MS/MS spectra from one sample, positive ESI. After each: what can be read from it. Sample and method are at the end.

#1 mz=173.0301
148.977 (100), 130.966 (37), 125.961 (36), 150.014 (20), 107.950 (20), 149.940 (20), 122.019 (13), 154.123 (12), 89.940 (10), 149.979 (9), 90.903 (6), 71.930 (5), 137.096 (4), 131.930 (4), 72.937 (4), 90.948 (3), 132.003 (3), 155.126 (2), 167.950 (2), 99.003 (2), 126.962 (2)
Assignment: Reads as inorganic or metal-containing ion. Eluted at 50 s.

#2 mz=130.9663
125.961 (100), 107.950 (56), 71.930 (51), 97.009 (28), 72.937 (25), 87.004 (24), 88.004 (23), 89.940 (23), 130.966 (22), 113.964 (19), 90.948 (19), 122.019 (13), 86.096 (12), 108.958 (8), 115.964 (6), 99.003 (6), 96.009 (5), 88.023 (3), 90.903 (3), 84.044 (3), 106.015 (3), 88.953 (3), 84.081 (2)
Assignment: Reads as inorganic or metal-containing ion. Eluted at 50 s.

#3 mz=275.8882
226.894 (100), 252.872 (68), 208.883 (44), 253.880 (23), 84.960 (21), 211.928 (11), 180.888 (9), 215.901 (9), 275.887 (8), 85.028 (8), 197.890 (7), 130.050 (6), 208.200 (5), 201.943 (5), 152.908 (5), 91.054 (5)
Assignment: Reads as inorganic or metal-containing ion. Eluted at 50 s.

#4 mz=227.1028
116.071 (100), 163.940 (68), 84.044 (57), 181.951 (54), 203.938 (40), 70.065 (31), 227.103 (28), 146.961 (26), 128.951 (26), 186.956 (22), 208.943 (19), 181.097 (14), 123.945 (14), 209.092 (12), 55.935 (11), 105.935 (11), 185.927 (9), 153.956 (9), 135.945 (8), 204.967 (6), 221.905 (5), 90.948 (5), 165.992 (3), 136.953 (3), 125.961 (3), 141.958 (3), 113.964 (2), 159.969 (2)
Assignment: [M+H]+ of C10H14N2O4; a weak lead is PyroGlu-Pro, O=C1CCC(C(=O)N2CCCC2C(=O)O)N1 or something close to it. Much of the strong signal is not assigned to this ion. Eluted at 52 s.

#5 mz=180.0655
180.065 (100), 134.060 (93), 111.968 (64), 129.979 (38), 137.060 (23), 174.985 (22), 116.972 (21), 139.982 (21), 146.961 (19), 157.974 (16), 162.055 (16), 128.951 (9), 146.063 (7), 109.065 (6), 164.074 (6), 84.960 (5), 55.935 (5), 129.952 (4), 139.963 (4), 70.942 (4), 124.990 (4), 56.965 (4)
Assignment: The ion is C9H10NO3+. Eluted at 54 s.

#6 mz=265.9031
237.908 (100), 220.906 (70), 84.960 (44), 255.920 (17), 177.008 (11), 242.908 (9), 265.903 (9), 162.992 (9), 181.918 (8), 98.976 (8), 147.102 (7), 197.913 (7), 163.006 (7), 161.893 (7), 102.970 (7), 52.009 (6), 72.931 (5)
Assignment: Reads as inorganic or metal-containing ion. Eluted at 54 s.

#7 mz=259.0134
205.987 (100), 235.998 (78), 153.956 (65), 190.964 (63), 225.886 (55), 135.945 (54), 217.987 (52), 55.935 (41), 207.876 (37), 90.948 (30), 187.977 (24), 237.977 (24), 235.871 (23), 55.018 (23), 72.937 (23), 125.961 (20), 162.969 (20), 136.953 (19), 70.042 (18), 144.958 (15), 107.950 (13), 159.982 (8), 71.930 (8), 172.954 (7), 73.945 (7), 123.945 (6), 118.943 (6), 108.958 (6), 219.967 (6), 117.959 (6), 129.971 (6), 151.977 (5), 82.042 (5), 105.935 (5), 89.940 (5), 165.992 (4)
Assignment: Reads as inorganic or metal-containing ion. Eluted at 56 s.

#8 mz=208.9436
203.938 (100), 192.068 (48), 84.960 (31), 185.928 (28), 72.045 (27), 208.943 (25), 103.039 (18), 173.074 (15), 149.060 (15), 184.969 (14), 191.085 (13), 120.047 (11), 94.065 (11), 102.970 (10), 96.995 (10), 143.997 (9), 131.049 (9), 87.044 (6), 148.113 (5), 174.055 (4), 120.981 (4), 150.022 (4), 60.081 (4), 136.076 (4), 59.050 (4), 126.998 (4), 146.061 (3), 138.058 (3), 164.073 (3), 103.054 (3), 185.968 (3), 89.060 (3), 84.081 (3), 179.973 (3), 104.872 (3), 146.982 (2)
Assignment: Reads as inorganic or metal-containing ion. A better scan would help confirm this. Eluted at 57 s.

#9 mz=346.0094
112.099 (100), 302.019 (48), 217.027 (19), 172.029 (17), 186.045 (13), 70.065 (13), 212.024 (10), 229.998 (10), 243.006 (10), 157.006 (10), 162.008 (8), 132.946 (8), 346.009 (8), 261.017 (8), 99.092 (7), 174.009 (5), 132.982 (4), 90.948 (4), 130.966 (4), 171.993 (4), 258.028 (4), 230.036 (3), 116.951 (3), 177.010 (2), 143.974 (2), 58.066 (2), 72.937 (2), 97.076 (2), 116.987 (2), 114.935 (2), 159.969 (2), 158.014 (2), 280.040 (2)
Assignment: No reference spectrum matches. Formula: undetermined. Losses from the precursor: CO2 to 302.019. Fragments with one fitting formula: 99.092 C5H11N2+, 70.065 C4H8N+. Eluted at 59 s.

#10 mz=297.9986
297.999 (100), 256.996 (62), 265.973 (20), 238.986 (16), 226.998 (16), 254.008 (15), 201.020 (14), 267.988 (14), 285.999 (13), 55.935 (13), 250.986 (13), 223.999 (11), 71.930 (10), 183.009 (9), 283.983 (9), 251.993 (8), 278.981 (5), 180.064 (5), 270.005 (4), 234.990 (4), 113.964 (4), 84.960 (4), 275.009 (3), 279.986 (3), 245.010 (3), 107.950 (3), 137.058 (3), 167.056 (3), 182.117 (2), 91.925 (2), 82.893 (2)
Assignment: Reads as iron adduct ion (FeC8H10N4O5+). Eluted at 60 s.

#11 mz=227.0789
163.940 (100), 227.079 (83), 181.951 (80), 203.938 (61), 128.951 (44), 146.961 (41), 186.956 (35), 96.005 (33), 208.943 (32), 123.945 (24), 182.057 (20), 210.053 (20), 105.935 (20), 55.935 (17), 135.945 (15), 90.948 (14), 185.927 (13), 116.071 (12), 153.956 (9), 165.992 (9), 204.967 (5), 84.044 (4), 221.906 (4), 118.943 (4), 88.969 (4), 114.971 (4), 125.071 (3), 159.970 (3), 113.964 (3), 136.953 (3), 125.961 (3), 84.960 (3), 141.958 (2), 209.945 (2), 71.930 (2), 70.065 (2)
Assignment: The ion is C11H12N2NaO2+. This ion alone may not settle the call. Much of the strong signal is not assigned to this ion. Eluted at 61 s.

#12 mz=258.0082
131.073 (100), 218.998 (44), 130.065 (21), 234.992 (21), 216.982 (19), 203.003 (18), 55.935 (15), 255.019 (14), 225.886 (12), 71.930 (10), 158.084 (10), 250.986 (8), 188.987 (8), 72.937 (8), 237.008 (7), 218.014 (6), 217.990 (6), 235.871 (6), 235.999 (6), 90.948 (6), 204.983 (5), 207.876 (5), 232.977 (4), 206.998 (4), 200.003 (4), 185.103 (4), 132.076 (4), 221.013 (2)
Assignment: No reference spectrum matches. Formula candidates: C11H10Cl2NO2+ (50% of fragment height). Under C11H10Cl2NO2+: fragment formulas: 218.998 C9H9Cl2O2+, 216.982 C9H7Cl2O2+, 204.983 C8H7Cl2O2+, 203.003 C9H9Cl2O+, 188.987 C8H7Cl2O+, 130.065 C9H8N+. Eluted at 62 s.

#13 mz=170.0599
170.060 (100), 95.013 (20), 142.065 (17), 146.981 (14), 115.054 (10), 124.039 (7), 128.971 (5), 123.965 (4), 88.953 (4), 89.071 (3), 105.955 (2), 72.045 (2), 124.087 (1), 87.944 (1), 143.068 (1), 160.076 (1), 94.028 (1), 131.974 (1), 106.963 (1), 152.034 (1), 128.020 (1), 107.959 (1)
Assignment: The ion is C11H8NO+. A better scan would help confirm this. Eluted at 63 s.

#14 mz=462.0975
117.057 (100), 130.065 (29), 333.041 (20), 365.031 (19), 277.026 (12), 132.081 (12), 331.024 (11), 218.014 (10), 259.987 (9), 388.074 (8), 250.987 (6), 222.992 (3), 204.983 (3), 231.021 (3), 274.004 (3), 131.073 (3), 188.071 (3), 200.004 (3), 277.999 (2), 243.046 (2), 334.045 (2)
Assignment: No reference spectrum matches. Formula: undetermined. Fragments with one fitting formula: 132.081 C9H10N+, 130.065 C9H8N+. Possible markers: 130.065 (indole methylene). Eluted at 63 s.

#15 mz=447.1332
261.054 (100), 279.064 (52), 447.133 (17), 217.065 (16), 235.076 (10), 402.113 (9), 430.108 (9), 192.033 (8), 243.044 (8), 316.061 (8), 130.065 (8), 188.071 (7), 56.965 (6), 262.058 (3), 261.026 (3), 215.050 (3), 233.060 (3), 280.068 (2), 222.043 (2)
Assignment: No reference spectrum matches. Formula candidates: C20H23N4O6S+ (91% of fragment height). Top candidate: [M+H]+ of C20H22N4O6S. Under C20H23N4O6S+: main product ions: 430.108 C20H20N3O6S+, 402.113 C19H20N3O5S+, 316.061 C19H10NO4+, 188.071 C11H10NO2+, 130.065 C9H8N+. Eluted at 64 s.

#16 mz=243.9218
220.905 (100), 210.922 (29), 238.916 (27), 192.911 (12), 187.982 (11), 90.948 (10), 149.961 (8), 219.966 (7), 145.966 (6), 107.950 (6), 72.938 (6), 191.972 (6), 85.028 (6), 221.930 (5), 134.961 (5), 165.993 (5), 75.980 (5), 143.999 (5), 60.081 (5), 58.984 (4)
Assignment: Reads as inorganic or metal-containing ion. Eluted at 67 s.

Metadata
Source: Homo sapiens
MS platform: Q Exactive
Sample metadata: extract: 80% ethanol; method: Luna 1.6 um C18 PS; material: serum (NIST SRM 1950); dose: dilution factor 1
Data set: NIST Standard Reference Material Human Serum - Column Comparability
